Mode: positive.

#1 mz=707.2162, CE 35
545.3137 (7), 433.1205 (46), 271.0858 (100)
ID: Ion formula probably C33H39O17+. A better scan would help confirm this. Some main peaks are unassigned, so the spectrum may be mixed. Eluted at 3014 s.

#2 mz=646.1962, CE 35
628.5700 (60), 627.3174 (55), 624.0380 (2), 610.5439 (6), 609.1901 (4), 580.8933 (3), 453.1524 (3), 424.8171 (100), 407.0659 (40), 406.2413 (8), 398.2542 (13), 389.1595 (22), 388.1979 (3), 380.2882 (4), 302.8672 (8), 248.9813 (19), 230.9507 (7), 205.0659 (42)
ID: Ion formula probably C27H36NO17+. Some main peaks are unassigned, so the spectrum may be mixed. Eluted at 2975 s.

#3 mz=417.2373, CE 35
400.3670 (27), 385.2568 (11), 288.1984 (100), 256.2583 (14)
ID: Formula candidates: C19H39NaO6P+ (score 0.21, explains 43%). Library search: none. Eluted at 3949 s.

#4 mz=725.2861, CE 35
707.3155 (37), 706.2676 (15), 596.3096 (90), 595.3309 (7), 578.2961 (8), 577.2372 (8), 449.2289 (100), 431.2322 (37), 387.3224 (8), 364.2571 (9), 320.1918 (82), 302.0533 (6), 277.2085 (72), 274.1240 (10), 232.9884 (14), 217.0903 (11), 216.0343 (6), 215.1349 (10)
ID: Formula candidates: C42H43F2N2O5S+ (score 0.22, explains 91%). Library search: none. Eluted at 3750 s.

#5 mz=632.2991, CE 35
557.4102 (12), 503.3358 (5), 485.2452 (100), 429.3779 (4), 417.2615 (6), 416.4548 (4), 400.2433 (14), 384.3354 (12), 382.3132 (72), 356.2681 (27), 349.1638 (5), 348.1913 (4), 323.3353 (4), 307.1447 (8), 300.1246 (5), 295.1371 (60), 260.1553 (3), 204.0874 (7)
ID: Formula candidates: C32H46N3O8S+ (score 0.09, explains 84%). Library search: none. Eluted at 4187 s.

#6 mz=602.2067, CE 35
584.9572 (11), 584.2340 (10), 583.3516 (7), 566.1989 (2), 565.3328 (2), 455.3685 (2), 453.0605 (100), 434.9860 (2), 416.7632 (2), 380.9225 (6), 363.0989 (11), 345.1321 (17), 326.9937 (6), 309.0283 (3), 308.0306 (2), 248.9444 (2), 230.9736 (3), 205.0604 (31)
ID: No confident formula. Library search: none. Eluted at 3191 s.

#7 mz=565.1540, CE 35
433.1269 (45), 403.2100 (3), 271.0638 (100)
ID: Ion formula probably C26H29O14+. A better scan would help confirm this. Eluted at 2897 s.

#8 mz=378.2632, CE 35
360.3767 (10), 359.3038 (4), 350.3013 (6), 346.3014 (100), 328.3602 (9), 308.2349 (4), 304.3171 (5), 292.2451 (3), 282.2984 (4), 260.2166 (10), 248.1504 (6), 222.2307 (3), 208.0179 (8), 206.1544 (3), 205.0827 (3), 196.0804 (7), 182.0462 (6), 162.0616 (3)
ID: Ion formula probably C22H36NO4+. A better scan would help confirm this. Some main peaks are unassigned, so the spectrum may be mixed. Eluted at 3814 s.

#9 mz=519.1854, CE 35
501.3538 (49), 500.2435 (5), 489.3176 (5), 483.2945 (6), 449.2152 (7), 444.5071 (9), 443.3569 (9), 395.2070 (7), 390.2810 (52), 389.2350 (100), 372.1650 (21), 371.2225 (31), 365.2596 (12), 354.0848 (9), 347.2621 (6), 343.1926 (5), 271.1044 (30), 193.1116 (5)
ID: Ion formula probably C26H31O11+. May be an in-source fragment. Some main peaks are unassigned, so the spectrum may be mixed. The spectrum may be mixed. Eluted at 2805 s.

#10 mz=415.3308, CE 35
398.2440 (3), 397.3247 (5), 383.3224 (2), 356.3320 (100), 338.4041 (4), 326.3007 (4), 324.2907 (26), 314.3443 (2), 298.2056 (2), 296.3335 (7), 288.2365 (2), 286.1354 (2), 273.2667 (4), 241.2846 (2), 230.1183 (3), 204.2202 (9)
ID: Formula candidates: C26H43N2O2+ (score 0.40, explains 40%). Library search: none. Eluted at 3929 s.

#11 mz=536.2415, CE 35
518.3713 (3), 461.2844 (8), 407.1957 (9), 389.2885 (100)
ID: Formula candidates: C22H44NNaO8PS+ (score 0.13, explains 75%). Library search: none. Eluted at 4009 s.

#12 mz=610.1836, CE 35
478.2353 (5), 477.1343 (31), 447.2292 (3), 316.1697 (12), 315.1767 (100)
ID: Ion formula probably C28H33O15+. The selected precursor is its M+1 isotope peak. Eluted at 2990 s.

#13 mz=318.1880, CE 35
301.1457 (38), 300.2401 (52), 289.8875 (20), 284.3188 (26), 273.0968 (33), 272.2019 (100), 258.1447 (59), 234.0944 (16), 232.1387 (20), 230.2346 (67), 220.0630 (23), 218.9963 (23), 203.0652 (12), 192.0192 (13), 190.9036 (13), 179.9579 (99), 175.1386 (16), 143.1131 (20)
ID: No confident formula. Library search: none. Eluted at 4213 s.

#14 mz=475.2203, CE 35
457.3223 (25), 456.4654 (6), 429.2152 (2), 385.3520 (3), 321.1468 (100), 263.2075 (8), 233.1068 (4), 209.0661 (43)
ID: Formula candidates: C21H36N2O8P+ (score 0.32, explains 53%). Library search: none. Eluted at 4175 s.

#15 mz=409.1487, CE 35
247.1322 (100, C15H19O3+)
ID: Ion formula probably C20H25O9+. Confidence 0.68. Eluted at 2710 s.

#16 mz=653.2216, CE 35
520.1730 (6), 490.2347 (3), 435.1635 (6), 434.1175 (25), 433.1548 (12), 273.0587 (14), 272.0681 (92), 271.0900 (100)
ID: Formula candidates: C33H34N4NaO9+ (score 0.12, explains 97%). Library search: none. Eluted at 2836 s.

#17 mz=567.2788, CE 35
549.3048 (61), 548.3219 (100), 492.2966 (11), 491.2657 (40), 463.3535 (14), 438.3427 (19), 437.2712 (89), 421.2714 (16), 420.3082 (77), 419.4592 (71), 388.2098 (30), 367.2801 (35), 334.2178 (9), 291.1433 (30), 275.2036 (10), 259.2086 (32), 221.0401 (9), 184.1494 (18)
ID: Ion formula probably C29H43O11+. A better scan would help confirm this. Some main peaks are unassigned, so the spectrum may be mixed. Eluted at 3928 s.

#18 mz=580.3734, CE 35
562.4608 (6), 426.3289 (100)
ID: Formula candidates: C32H55NO6P+ (score 0.10, explains 68%). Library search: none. Eluted at 3749 s.

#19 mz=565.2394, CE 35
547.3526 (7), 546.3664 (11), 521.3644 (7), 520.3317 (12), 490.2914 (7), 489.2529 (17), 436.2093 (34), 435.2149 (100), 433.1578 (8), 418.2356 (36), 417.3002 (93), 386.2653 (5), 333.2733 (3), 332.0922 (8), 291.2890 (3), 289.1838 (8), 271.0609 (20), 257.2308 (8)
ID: Formula candidates: C28H41N2O6S2+ (score 0.30, explains 74%). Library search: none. Eluted at 3918 s.

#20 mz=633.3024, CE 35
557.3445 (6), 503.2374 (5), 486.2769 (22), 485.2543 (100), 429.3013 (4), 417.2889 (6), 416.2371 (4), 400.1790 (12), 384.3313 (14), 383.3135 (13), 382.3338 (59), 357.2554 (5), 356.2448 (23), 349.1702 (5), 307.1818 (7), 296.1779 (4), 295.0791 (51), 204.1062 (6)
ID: Formula candidates: C27H50N2NaO11S+ (score 0.12, explains 94%). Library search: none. Eluted at 4189 s.

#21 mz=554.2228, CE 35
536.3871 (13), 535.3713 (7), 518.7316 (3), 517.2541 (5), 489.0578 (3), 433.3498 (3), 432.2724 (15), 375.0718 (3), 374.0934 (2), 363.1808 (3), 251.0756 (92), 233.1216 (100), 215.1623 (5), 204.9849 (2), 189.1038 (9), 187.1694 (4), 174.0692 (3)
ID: Ion formula probably C26H36NO12+. Eluted at 2619 s.

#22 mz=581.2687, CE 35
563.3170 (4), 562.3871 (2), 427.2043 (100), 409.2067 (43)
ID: Formula candidates: C23H41N4O13+ (score 0.44, explains 84%). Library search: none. Eluted at 3452 s.

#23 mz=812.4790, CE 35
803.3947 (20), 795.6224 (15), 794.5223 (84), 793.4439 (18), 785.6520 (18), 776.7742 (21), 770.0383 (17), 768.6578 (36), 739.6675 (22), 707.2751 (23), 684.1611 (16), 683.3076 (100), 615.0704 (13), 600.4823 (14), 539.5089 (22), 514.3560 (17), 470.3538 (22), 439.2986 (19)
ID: Ion formula probably C42H70NO14+. Some main peaks are unassigned, so the spectrum may be mixed. Eluted at 4191 s.

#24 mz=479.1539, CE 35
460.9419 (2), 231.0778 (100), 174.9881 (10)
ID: Ion formula probably C23H27O11+. A better scan would help confirm this. Some main peaks are unassigned, so the spectrum may be mixed. Eluted at 3374 s.

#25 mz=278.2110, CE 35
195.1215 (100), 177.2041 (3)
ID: Ion formula probably C17H28NO2+. Some main peaks are unassigned, so the spectrum may be mixed. Eluted at 3621 s.

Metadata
Listed for the study as a whole: Petroselinum crispum, blank sample
Acquired on: LTQ-FT (Thermo Fisher Scientific)
This injection: cultivar: Paramount; treatment: cultivation shelf grown; organism: Petroselinum crispum
Title: LC-MS analysis of parsley
